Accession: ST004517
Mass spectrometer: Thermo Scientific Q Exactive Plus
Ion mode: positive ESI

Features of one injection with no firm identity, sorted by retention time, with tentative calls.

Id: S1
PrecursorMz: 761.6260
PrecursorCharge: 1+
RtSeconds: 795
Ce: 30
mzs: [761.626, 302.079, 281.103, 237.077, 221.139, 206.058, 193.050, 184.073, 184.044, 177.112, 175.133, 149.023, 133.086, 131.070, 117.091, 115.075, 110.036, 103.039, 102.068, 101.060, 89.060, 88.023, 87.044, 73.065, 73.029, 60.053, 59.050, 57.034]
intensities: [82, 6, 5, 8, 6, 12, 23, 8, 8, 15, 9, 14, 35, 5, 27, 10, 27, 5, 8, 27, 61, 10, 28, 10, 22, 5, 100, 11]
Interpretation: Low-mass fragments fit 131.070 C6H11O3+, 103.039 C4H7O3+, 101.060 C5H9O2+, 89.060 C4H9O2+, 87.044 C4H7O2+, 73.065 C4H9O+, 73.029 C3H5O2+, 59.050 C3H7O+, 57.034 C3H5O+.

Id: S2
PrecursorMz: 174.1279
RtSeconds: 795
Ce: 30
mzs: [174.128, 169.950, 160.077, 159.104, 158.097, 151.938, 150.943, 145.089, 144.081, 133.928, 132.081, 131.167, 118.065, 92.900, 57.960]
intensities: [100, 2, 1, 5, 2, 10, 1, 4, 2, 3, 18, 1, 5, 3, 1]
annotation: ["C12H16N+ precursor", null, null, "C11H13N+•", "C11H12N+", null, null, "C10H11N+•", "C10H10N+", null, "C9H10N+", null, "C8H8N+", null, null]
Interpretation: Tentatively 2,2,4-Trimethyl-1,2-dihydroquinoline, CC1=CC(C)(C)Nc2ccccc21 or a related isomer (C12H15N, [M+H]+).
Possible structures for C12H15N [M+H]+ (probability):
  2,2,4-Trimethyl-1,2-dihydroquinoline, CC1=CC(C)(C)Nc2ccccc21, p=41%
  not listed, p=59%

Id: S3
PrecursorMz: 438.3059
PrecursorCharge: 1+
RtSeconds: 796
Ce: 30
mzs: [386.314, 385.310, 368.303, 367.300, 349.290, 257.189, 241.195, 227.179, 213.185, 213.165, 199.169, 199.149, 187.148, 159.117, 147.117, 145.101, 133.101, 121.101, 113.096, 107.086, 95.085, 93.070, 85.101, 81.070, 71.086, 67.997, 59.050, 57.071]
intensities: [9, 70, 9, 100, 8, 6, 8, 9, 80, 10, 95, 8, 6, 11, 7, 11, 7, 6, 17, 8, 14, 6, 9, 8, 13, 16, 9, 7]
annotation: [null, null, null, null, null, null, null, "C17H23+", "C13H25O2+", "C16H21+", "C12H23O2+", "C15H19+", "C14H19+", "C12H15+", "C11H15+", "C11H13+", null, "C9H13+", "C7H13O+", "C8H11+", "C7H11+", "C7H9+", "C6H13+", "C6H9+", "C5H11+", null, "C3H7O+", "C4H9+"]
Interpretation: Ion formula probably C21H44NO8+. This spectrum alone may not be enough to confirm it.

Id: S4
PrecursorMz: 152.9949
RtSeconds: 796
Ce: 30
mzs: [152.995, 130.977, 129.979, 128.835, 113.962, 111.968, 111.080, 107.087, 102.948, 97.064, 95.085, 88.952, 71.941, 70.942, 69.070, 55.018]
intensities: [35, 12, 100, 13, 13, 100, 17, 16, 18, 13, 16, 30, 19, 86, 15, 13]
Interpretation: Likely inorganic or metal-containing ion.

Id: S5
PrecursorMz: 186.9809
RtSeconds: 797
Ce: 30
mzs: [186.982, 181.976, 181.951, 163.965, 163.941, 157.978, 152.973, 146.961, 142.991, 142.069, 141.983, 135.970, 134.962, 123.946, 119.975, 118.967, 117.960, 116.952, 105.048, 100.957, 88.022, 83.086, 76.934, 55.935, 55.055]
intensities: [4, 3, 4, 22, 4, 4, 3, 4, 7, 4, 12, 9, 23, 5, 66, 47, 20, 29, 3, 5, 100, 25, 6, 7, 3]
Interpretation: Likely inorganic or metal-containing ion. The spectrum may be mixed.

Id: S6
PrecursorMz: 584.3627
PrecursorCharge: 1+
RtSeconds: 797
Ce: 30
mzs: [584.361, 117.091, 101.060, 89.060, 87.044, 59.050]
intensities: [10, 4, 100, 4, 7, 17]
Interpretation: Candidate ion formulas, none certain: C31H54NO7S+ (93% of fragment height). Under C31H54NO7S+: peaks explained: 101.060 C5H9O2+, 87.044 C4H7O2+, 59.050 C3H7O+.

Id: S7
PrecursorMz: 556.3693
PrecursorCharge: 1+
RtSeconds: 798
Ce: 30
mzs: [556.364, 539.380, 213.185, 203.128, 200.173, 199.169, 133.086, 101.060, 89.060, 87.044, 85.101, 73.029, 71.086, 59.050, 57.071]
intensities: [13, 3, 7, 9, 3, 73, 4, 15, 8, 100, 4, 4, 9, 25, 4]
annotation: ["C26H54NO11+ precursor", null, "C13H25O2+", "C10H19O4+", null, "C12H23O2+", null, "C5H9O2+", "C4H9O2+", "C4H7O2+", "C6H13+", null, "C5H11+", "C3H7O+", null]
Interpretation: Tentatively CCCCCCCCCC(=O)OCCOCCOCCOCCOCCOCCOCCOCC(=O)O (C26H50O11, [M+NH4]+).
Possible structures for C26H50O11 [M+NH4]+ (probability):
  CCCCCCCCCC(=O)OCCOCCOCCOCCOCCOCCOCCOCC(=O)O, p=54%
  CCCCCCCC(=O)OCCOCCOCCOCCOCCOCCOCCOCCOC(C)=O, p=4%
  not listed, p=42%

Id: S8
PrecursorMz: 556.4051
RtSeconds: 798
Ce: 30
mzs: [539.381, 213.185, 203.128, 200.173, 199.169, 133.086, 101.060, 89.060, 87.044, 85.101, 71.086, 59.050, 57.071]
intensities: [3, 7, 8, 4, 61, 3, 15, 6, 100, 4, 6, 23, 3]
annotation: [null, "C13H25O2+", "C10H19O4+", null, "C12H23O2+", null, "C5H9O2+", "C4H9O2+", "C4H7O2+", null, "C5H11+", "C3H7O+", null]
Interpretation: Ion formula probably C27H58NO10+. This spectrum alone may not be enough to confirm it. The spectrum may be mixed.

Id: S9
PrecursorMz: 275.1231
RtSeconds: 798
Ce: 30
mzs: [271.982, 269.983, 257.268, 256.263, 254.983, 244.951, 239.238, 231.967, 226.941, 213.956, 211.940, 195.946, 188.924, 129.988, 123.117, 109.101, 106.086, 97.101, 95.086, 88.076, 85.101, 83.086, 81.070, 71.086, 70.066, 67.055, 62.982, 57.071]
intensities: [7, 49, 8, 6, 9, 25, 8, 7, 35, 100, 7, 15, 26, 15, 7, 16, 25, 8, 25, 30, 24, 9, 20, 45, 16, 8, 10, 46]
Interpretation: Low-mass fragments fit 123.117 C9H15+, 109.101 C8H13+, 106.086 C4H12NO2+, 97.101 C7H13+, 95.086 C7H11+, 88.076 C4H10NO+, 85.101 C6H13+, 83.086 C6H11+, 81.070 C6H9+, 71.086 C5H11+, 70.066 C4H8N+, 67.055 C5H7+, 57.071 C4H9+.

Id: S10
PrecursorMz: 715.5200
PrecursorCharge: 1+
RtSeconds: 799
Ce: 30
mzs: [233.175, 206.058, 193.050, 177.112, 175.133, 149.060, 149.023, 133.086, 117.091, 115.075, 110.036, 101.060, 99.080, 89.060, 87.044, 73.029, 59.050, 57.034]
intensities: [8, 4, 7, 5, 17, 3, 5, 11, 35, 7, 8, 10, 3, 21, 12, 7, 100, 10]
annotation: ["C12H25O4+", null, "C10H9O4+", "C8H17O4+", "C9H19O3+", null, "C8H5O3+", null, "C6H13O2+", "C6H11O2+", null, "C5H9O2+", null, "C4H9O2+ (*COC(C)CO)", "C4H7O2+", "C3H5O2+", "C3H7O+", "C3H5O+"]
Interpretation: [M+H]+ of C36H74O13, probably PPG (12), CC(O)COC(C)COC(C)COC(C)COC(C)COC(C)COC(C)COC(C)COC(C)COC(C)COC(C)COC(C)CO.
Possible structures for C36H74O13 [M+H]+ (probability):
  PPG (12), CC(O)COC(C)COC(C)COC(C)COC(C)COC(C)COC(C)COC(C)COC(C)COC(C)COC(C)COC(C)CO, p=82%
  not listed, p=18%

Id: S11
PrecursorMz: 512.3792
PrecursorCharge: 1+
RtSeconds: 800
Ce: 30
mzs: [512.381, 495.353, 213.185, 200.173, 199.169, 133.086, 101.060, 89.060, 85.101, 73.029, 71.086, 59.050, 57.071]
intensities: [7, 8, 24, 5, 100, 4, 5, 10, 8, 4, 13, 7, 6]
annotation: ["C25H54NO9+ precursor", "C25H51O9+", "C13H25O2+", null, "C12H23O2+", null, "C5H9O2+", "C4H9O2+", "C6H13+", null, "C5H11+", "C3H7O+", "C4H9+"]
Interpretation: Likely formula C25H50O9 ([M+NH4]+, ion C25H54NO9+).
Possible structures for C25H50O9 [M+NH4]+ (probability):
  CCCCCCCCCC(=O)OCCOCCOCCOCCOCCOCCOCCOC, p=10%
  CCCCCCC(CC)C(=O)OCCOCCOCCOCCOCCOCCOCCOC (in silico), p=4%
  not listed, p=86%

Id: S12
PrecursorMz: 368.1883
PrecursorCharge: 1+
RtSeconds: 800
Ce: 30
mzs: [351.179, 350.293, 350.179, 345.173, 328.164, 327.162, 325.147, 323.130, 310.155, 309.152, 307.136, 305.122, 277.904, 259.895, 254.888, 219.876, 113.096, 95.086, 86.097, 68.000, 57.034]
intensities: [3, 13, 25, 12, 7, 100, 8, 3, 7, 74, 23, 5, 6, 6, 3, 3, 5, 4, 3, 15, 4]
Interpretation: Precursor loses H2O to 350.179. Candidate ion formulas, none certain: C19H30NO4S+ (64% of fragment height). Top candidate: [M+H]+ of C19H29NO4S. Under C19H30NO4S+: main product ions: 350.179 C19H28NO3S+, 327.162 C17H27O4S+, 325.147 C17H25O4S+, 309.152 C17H25O3S+, 307.136 C17H23O3S+, 305.122 C17H21O3S+, 113.096 C7H13O+.

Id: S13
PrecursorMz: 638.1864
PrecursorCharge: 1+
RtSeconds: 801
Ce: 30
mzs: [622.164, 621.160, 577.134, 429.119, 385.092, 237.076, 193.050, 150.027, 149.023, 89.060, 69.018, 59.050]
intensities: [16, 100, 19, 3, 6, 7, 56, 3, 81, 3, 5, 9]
annotation: [null, "C32H29O13+", "C30H25O12+", null, "C20H17O8+", "C12H13O5+", "C10H9O4+", null, "C8H5O3+", null, null, "C3H7O+"]
Interpretation: Likely formula C32H28O13 ([M+NH4]+, ion C32H32NO13+).
Possible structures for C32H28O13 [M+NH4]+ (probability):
  O=C1OCCOCCOC(=O)c2ccc(cc2)C(=O)OCCOC(=O)c2ccc(cc2)C(=O)OCCOC(=O)c2ccc1cc2, p=49%
  not listed, p=51%

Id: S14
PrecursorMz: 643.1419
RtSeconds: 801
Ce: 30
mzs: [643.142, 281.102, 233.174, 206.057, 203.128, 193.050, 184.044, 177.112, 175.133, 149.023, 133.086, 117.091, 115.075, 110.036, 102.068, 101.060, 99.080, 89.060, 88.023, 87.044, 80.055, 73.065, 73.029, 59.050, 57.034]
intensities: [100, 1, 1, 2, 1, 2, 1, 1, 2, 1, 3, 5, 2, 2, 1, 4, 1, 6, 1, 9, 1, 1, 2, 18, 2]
annotation: ["C32H28NaO13+ precursor", null, null, null, null, "C10H9O4+", null, "C8H17O4+", null, "C8H5O3+", null, "C6H13O2+", "C6H11O2+", "C6H6O2+•", null, "C5H9O2+", null, "C4H9O2+", null, "C4H7O2+", null, "C4H9O+", "C3H5O2+", "C3H7O+", "C3H5O+"]
Interpretation: Ion formula probably C32H28NaO13+. This ion alone may not settle the call.

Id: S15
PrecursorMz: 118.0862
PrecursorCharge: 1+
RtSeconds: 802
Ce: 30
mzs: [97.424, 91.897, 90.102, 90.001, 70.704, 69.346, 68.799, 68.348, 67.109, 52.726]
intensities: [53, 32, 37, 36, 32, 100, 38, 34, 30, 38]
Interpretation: Ion formula C5H12NO2+; adduct and structure open. Much of the strong signal is not assigned to this ion.

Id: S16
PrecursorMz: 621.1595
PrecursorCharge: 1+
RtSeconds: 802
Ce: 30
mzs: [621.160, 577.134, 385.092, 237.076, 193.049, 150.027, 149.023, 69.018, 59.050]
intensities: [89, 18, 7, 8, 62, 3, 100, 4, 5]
annotation: ["C32H29O13+ precursor", "C30H25O12+", "C20H17O8+", "C12H13O5+", "C10H9O4+", null, "C8H5O3+", null, "C3H7O+"]
Interpretation: Tentatively O=C1OCCOCCOC(=O)c2ccc(cc2)C(=O)OCCOC(=O)c2ccc(cc2)C(=O)OCCOC(=O)c2ccc1cc2 (C32H28O13, [M+H]+).
Possible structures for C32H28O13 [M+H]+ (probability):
  O=C1OCCOCCOC(=O)c2ccc(cc2)C(=O)OCCOC(=O)c2ccc(cc2)C(=O)OCCOC(=O)c2ccc1cc2, p=56%
  not listed, p=44%

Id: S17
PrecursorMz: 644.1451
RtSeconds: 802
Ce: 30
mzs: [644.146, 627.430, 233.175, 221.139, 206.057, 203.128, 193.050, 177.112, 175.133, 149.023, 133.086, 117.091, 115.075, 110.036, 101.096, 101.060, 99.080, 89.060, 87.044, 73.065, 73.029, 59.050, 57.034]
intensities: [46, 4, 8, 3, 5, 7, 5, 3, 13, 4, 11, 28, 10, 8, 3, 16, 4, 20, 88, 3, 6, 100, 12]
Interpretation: Low-mass fragments fit 117.091 C6H13O2+, 115.075 C6H11O2+, 101.060 C5H9O2+, 89.060 C4H9O2+, 87.044 C4H7O2+, 73.029 C3H5O2+, 59.050 C3H7O+, 57.034 C3H5O+. The spectrum may be mixed.

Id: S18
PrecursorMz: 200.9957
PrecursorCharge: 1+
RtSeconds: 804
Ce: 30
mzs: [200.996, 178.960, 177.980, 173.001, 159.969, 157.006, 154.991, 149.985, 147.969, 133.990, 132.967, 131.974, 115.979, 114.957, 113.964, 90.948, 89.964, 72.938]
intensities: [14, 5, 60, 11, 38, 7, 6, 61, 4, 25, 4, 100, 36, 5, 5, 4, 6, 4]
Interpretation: Likely inorganic or metal-containing ion.

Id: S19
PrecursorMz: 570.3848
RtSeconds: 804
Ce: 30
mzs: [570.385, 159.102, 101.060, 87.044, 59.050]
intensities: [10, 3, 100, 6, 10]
annotation: ["C27H56NO11+ precursor", null, "C5H9O2+", "C4H7O2+", "C3H7O+"]
Interpretation: Ion formula probably C27H56NO11+.
